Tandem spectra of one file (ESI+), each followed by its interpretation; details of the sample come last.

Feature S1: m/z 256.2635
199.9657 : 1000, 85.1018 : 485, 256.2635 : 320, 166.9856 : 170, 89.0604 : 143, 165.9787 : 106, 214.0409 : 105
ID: Ion formula C16H34NO+; adduct and structure open. This scan alone may not settle the call. RT 647 s.

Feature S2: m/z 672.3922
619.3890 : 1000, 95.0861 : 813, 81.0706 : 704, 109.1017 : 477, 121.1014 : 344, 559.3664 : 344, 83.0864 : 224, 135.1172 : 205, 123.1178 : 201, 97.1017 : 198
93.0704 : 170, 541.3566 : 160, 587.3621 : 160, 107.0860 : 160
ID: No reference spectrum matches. No confident formula. Low-mass fragments fit 109.1017 C8H13+, 95.0861 C7H11+, 81.0706 C6H9+. RT 654 s.

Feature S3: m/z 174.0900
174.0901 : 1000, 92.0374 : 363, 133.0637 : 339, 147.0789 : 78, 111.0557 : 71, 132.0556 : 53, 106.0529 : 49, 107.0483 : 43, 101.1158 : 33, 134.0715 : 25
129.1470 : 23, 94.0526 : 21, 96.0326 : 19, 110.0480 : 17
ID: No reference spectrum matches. No confident formula. Neutral losses: HCN to 147.0789. Low-mass fragments fit 134.0715 C7H8N3+, 132.0556 C7H6N3+. RT 657 s.

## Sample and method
MS platform: Q Exactive
Preparation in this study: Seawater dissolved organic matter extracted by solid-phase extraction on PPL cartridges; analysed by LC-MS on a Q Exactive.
Run type: pooled QC
Dataset: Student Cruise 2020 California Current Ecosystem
